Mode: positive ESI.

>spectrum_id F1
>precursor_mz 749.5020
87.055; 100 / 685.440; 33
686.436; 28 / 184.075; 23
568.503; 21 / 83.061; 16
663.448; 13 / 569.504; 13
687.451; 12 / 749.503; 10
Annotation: Low-mass fragments fit 87.055 C3H7N2O+, 83.061 C4H7N2+. No confident formula. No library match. It comes off at 14.4 min.

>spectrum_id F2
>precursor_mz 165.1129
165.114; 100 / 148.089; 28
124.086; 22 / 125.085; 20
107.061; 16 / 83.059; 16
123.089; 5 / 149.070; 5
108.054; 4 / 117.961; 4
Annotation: Ion formula probably C8H13N4+. This scan alone may not settle the call. It comes off at 14.6 min.

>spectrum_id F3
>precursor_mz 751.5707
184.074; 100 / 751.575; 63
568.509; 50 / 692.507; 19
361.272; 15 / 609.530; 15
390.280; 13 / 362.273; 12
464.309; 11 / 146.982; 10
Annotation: Ion formula probably C41H81N2NaO6P+. This scan alone may not settle the call. Estimated probability 0.67. It comes off at 14.3 min.

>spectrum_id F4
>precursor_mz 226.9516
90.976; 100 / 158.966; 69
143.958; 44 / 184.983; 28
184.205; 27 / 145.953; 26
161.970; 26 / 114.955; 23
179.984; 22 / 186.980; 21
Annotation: Reads as inorganic or metal-containing ion. Estimated probability 0.65. It comes off at 14.6 min.

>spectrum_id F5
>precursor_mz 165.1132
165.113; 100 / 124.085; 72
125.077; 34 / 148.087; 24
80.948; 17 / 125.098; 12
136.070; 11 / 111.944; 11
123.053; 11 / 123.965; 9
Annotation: Neutral losses: NH3 to 148.087. Composition C8H13N4+; not identified further. This scan alone may not settle the call. It comes off at 14.5 min.

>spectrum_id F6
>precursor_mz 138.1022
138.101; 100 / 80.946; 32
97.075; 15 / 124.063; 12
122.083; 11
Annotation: Ion formula probably C7H12N3+. This scan alone may not settle the call. It comes off at 14.3 min.

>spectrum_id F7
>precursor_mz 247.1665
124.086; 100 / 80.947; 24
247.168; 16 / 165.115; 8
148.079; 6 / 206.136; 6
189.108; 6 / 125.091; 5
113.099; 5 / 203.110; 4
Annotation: Composition C12H19N6+; not identified further. This scan alone may not settle the call. Estimated probability 0.97. It comes off at 14.3 min.

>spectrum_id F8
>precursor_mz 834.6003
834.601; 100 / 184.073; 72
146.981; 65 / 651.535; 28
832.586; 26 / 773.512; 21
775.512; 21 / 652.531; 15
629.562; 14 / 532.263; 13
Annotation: Likely formula C48H84NO8P ([M+H]+, ion C48H85NO8P+). It comes off at 14.3 min.

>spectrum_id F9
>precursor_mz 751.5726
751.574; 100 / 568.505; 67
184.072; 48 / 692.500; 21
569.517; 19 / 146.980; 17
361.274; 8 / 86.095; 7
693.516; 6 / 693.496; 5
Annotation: Ion formula probably C41H81N2NaO6P+. Estimated probability 0.57. It comes off at 14.6 min.

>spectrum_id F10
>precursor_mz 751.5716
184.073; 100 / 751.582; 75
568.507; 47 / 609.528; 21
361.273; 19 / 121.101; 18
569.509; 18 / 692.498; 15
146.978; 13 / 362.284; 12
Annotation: Neutral losses: C3H9N to 692.498. Ion formula probably C41H81N2NaO6P+. Class: Sphingolipids. Estimated probability 0.74. It comes off at 14.3 min.

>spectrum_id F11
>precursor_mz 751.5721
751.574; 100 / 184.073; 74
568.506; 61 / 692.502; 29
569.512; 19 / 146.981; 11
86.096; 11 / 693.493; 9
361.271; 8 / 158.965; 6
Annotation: Ion formula probably C41H81N2NaO6P+. Estimated probability 0.57. It comes off at 14.6 min.

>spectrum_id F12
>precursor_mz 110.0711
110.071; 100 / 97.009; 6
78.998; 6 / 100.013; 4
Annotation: Ion formula probably C5H8N3+. This scan alone may not settle the call. It comes off at 14.6 min.

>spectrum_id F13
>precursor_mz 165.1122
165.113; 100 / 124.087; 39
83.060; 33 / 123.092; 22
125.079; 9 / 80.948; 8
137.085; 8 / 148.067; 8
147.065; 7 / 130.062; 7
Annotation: The ion at 83.060 would be the monomer if this is a proton-bound dimer. Low-mass fragments fit 83.060 C4H7N2+. No confident formula. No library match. It comes off at 14.5 min.

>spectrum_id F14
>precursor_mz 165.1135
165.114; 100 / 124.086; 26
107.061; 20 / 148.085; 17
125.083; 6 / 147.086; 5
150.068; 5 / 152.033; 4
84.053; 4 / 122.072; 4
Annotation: Composition C8H13N4+; not identified further. This scan alone may not settle the call. It comes off at 14.6 min.

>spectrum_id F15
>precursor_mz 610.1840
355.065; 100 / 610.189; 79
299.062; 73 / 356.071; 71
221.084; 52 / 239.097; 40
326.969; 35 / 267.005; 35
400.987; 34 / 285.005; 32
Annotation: Reads as siloxane background ion. This scan alone may not settle the call. Estimated probability 0.92. It comes off at 14.2 min.

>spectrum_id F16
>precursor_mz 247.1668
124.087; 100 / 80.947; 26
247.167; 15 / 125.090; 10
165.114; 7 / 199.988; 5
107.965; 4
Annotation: Composition C12H19N6+; not identified further. This scan alone may not settle the call. Estimated probability 0.97. It comes off at 14.3 min.

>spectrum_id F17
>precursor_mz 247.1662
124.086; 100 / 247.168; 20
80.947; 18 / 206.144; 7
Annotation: Ion formula probably C12H19N6+. This scan alone may not settle the call. Estimated probability 0.90. It comes off at 14.3 min.

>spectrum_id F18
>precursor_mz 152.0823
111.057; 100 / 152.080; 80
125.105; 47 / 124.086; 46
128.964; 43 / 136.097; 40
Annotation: Neutral losses: CO to 124.086. Ion formula probably C7H10N3O+. This scan alone may not settle the call. It comes off at 14.1 min.

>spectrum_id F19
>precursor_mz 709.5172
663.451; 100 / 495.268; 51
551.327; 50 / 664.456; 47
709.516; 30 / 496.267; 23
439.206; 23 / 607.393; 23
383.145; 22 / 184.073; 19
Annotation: Ion formula probably C41H74O7P+. This ion alone may not settle the call. Some main peaks are unassigned, so the spectrum may be mixed. It comes off at 14.4 min.

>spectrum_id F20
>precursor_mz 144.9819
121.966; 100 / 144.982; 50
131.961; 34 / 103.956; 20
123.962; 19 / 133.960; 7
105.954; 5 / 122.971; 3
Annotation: Reads as inorganic or metal-containing ion. Estimated probability 0.80. It comes off at 14.5 min.

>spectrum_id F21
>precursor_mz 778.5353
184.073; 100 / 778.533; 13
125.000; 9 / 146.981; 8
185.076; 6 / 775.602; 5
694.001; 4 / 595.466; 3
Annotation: Ion formula probably C42H78NNaO8P+. Class: Glycerophospholipids. Estimated probability 0.74. It comes off at 14.2 min.

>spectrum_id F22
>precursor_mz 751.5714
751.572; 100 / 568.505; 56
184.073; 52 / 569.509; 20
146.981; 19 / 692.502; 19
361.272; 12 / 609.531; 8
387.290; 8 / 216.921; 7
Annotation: Ion formula probably C41H81N2NaO6P+. Estimated probability 0.57. It comes off at 14.6 min.

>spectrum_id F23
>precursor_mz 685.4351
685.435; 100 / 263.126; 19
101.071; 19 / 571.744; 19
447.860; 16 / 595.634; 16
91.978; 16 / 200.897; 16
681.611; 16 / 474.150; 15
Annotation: Composition C42H63NaO4P+; not identified further. This ion alone may not settle the call. Some main peaks are unassigned, so the spectrum may be mixed. It comes off at 14.3 min.

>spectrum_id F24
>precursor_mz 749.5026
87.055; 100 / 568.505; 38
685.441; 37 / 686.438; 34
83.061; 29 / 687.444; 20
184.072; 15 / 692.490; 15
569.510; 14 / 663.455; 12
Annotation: Low-mass fragments fit 87.055 C3H7N2O+, 83.061 C4H7N2+. No confident formula. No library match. It comes off at 14.5 min.

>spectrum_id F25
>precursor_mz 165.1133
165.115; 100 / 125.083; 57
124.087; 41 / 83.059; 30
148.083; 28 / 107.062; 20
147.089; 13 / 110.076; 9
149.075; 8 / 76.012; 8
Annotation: The ion at 83.059 would be the monomer if this is a proton-bound dimer. Low-mass fragments fit 124.087 C6H10N3+. No confident formula. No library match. It comes off at 14.6 min.

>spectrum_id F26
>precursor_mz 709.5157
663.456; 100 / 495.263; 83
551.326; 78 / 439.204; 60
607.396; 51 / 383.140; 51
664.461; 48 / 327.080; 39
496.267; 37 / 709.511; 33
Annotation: Ion formula probably C41H74O7P+. This ion alone may not settle the call. Some main peaks are unassigned, so the spectrum may be mixed. It comes off at 14.5 min.

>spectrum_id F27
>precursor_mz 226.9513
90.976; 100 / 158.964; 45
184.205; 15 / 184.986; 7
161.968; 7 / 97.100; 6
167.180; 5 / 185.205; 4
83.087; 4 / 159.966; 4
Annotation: Reads as salt cluster ion (C3H3O6Na4+). Estimated probability 0.97. It comes off at 14.6 min.

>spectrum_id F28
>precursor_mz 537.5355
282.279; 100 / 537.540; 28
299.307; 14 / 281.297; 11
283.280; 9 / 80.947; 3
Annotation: [M+H]+ of C34H68N2O2; a weak lead is N-[2-(hexadecanoylamino)ethyl]hexadecanamide, CCCCCCCCCCCCCCCC(=O)NCCNC(=O)CCCCCCCCCCCCCCC or something close to it. Class: Fatty Acyls. Estimated probability 0.68. It comes off at 14.2 min.
Structure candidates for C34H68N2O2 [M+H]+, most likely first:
- N-[2-(hexadecanoylamino)ethyl]hexadecanamide, CCCCCCCCCCCCCCCC(=O)NCCNC(=O)CCCCCCCCCCCCCCC: 0.68
- something else: 0.32

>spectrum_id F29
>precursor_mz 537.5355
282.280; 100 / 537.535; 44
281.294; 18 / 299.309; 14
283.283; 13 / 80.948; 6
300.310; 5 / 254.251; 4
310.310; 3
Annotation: Ion formula probably C34H69N2O2+. This scan alone may not settle the call. It comes off at 14.2 min.

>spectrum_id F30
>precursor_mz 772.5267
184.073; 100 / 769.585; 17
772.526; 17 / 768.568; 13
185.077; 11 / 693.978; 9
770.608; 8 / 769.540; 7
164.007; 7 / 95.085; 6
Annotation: Ion formula probably C45H75NO7P+. Class: Glycerophospholipids. Estimated probability 0.64. It comes off at 14.1 min.
Structure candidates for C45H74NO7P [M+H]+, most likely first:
- NCCOP(=O)(O)OCC(COC(=O)CCCCCCCC1CC2C1C1C3C4CCC4C3C21)OCCCCCCCCC1CCC2C(C1)C1C3CCC3C21: 0.20
- NCCOP(=O)(O)OCC(COC(=O)CCCCCCCC1CCC2C(C1)C1C3CCC3C21)OCCCCCCCCC1CCC2C(C1)C1C3C=CC3C21 (in silico): 0.04
- something else: 0.76

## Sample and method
Source: Homo sapiens
Instrument: maXis 4G
Preparation in this study: Plasma extracted with the blood plasma SOP; analysed by untargeted LC-MS/MS on a maXis 4G QTOF.
Material: blood plasma
Clinical group: healthy
Dataset: Nobel twin study blood plasma
Accession: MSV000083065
